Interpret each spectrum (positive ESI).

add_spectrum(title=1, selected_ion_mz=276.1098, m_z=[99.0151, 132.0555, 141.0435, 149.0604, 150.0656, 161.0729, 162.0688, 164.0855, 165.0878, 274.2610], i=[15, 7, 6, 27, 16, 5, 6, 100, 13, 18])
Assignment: Small ions: 150.0656 C7H8N3O+, 132.0555 C7H6N3+. Retention time: 1.1 min.

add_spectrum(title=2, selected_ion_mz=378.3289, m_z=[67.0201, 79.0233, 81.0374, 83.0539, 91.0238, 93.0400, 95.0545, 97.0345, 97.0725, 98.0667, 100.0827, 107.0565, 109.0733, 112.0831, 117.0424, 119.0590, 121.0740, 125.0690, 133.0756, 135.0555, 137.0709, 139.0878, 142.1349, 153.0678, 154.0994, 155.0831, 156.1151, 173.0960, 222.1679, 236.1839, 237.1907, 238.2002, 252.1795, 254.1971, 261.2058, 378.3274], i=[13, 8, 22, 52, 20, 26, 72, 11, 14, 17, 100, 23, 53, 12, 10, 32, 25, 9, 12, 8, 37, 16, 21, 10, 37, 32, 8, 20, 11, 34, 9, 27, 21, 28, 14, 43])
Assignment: Small ions: 137.0709 C7H9N2O+, 133.0756 C8H9N2+. Retention time: 4.1 min.

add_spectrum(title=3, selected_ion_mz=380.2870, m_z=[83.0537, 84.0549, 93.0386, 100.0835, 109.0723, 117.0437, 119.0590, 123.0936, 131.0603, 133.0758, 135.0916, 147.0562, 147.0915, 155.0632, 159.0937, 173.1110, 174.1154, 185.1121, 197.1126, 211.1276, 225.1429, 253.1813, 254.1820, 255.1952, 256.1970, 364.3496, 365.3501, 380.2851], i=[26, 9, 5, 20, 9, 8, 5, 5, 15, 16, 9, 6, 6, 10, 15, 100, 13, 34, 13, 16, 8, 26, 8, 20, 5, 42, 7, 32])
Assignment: Small ions: 147.0915 C9H11N2+, 135.0916 C8H11N2+, 133.0758 C8H9N2+, 131.0603 C8H7N2+. Retention time: 4.3 min.

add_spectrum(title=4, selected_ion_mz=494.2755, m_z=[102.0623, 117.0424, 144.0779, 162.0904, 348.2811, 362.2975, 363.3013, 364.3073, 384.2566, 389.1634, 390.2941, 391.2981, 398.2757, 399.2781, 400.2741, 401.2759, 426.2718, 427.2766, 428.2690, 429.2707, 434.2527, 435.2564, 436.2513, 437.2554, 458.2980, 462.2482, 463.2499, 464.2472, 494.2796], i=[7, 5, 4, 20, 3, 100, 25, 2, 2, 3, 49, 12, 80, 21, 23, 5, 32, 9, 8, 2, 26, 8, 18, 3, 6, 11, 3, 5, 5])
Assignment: Mass differences fit CH4O to 462.2482, C2H4O2 to 434.2527. Retention time: 4.5 min.

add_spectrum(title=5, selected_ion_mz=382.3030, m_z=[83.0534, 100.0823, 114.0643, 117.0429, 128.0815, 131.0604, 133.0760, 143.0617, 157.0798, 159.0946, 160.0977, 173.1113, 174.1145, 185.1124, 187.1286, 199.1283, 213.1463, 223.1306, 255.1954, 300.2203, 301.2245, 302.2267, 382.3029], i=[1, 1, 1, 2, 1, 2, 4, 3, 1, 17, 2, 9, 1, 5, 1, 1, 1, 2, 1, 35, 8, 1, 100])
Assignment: Small ions: 133.0760 C8H9N2+, 131.0604 C8H7N2+. Retention time: 4.6 min.

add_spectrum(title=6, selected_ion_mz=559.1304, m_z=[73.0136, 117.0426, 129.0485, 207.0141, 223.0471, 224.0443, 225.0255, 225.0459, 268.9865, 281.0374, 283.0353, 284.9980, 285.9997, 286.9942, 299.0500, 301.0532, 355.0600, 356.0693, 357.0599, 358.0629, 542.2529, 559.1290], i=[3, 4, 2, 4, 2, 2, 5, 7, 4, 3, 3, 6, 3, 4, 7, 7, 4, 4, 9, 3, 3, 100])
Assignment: Tentative composition C26H25ClN6NaO3S+. A better scan would help confirm this. Retention time: 4.9 min.
Structure candidates for C26H25ClN6O3S [M+Na]+, most likely first: N#CCCN(C1CCCC1)S(=O)(=O)c1ccc(Nc2ncc3c(n2)-c2ccc(Cl)cc2NC(=O)C3)cc1, p=0.08; [C-]#[N+]CCN(C1CCCC1)S(=O)(=O)c1ccc(Nc2ncc3c(n2)-c2ccc(Cl)cc2NC(=O)C3)cc1, p=0.03; none of these, p=0.89
Assigned peaks: 117.0426: C5H6N2Na+; 129.0485: C5H9N2S+; 224.0443: C9H12ClNNaO2+; 286.9942: C10H5ClN4NaO3+; 559.1290: precursor

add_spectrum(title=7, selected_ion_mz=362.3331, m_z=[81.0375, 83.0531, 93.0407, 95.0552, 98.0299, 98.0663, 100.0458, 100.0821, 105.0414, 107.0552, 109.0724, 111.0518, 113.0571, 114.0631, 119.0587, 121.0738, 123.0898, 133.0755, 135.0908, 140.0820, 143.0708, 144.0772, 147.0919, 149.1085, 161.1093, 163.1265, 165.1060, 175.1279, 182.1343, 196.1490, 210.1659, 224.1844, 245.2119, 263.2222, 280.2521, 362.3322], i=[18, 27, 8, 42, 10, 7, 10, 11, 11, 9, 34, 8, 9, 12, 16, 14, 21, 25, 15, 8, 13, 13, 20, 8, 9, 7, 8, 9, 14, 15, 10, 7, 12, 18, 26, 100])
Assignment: Small ions: 147.0919 C9H11N2+, 143.0708 C7H11O3+, 140.0820 C6H10N3O+, 133.0755 C8H9N2+. Retention time: 5.2 min.

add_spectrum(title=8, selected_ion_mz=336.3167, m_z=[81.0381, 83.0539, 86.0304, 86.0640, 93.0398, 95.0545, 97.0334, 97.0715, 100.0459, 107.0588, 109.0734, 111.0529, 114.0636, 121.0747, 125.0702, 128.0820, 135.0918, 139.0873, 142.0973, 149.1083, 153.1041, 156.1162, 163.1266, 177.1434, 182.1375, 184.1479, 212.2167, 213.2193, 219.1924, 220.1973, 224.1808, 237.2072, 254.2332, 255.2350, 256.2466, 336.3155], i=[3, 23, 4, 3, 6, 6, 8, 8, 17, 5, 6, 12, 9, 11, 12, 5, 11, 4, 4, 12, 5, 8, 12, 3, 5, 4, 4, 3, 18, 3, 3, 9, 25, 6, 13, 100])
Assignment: Small ions: 135.0918 C8H11N2+, 128.0820 C5H10N3O+. Retention time: 5.2 min.

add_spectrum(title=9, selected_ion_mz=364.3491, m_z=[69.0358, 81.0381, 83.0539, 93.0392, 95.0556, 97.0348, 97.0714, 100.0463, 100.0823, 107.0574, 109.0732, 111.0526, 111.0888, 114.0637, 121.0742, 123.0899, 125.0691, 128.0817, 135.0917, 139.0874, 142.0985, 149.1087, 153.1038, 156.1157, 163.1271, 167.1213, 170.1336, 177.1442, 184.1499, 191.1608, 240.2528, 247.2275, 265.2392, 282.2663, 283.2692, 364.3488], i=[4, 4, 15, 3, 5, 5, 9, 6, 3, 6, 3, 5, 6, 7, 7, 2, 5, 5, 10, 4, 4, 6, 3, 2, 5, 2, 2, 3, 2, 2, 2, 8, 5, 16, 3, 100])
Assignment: Small ions: 135.0917 C8H11N2+, 128.0817 C5H10N3O+. Retention time: 5.8 min.

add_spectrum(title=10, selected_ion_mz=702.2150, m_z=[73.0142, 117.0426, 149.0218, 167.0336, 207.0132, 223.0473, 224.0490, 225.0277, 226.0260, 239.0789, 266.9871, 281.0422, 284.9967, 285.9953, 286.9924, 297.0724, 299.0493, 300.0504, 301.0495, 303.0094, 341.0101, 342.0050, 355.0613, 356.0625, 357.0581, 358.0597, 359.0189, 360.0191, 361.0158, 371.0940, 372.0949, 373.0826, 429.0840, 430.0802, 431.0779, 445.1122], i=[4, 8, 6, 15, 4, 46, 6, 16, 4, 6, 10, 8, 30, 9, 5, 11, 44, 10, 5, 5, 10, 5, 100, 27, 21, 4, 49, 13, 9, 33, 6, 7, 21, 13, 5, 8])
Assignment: Ranked ion formulas (unconfirmed): C30H35F3N3O13+ (score 0.79, explains 100%); C32H36N3O15+ (score 0.20, explains 97%). The first would be C30H34F3N3O13 as [M+H]+. Assuming C30H35F3N3O13+: main product ions: 284.9967 C7H4F3N2O7+, 239.0789 C12H10F3N2+, 226.0260 C8H5FN3O4+, 225.0277 C10H4F3N2O+, 223.0473 C11H6F3N2+, 207.0132 C6H7O8+, 167.0336 C8H7O4+. Retention time: 6.2 min.

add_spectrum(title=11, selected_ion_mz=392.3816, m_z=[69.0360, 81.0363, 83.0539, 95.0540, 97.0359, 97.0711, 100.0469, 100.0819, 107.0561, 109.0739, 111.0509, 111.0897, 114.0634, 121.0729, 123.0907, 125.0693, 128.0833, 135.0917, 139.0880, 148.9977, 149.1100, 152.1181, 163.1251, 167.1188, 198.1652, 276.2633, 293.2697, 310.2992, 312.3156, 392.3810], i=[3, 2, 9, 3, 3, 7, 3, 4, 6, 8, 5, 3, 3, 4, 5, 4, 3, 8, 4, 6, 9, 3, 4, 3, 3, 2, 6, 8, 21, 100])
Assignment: Small ions: 152.1181 C8H14N3+, 135.0917 C8H11N2+. Retention time: 6.5 min.

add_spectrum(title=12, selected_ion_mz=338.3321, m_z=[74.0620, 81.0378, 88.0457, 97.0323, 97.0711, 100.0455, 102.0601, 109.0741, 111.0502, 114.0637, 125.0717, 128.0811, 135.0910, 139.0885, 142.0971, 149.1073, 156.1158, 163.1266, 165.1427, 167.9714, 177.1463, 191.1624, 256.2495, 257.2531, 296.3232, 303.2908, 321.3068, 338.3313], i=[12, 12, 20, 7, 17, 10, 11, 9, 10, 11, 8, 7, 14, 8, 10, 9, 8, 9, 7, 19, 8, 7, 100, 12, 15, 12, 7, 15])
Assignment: Unknown. Retention time: 6.5 min.

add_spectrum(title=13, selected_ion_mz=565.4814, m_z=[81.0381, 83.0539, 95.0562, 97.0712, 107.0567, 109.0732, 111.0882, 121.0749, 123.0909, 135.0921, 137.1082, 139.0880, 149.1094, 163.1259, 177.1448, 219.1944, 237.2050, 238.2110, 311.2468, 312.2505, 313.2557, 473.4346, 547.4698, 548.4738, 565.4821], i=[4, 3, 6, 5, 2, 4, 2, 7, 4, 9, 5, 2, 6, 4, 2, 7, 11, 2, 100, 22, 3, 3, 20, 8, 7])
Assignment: Mass differences fit H2O to 547.4698. Small ions: 135.0921 C8H11N2+. Retention time: 6.9 min.

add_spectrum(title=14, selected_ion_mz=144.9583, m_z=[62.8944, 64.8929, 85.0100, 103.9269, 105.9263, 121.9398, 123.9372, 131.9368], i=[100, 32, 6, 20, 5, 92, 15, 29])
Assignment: Likely inorganic or metal-containing ion. Retention time: 7.9 min.

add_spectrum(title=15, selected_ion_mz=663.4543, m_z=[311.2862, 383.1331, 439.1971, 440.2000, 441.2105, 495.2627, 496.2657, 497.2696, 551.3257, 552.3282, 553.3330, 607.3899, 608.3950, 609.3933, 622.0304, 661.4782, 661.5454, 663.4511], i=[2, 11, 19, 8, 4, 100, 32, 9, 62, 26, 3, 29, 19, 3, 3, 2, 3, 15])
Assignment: Ion formula C42H64O4P+; adduct and structure open. A better scan would help confirm this. Retention time: 7.9 min.

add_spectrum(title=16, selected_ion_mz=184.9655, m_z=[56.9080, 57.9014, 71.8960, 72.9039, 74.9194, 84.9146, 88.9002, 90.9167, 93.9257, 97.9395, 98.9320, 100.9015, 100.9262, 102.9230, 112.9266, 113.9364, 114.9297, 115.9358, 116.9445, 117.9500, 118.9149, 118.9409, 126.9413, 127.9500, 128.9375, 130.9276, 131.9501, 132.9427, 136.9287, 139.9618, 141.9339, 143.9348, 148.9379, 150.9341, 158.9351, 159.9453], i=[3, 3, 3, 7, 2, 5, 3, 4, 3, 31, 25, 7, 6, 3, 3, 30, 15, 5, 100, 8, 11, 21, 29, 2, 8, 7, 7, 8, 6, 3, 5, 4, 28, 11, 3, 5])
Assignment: Likely inorganic or metal-containing ion. Retention time: 9.9 min.

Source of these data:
Organism or sample type: Moorena bouillonii
Mass spectrometer: impact HD
Shrimp association: shrimp
Extract: dichloromethane-methanol (2:1)
Latitude and longitude as deposited: 13.44 N, 144.64 E
Setting: Guam
Material: cyanobacterial biomass
Data set: Moorena bouillonii extracts
MassIVE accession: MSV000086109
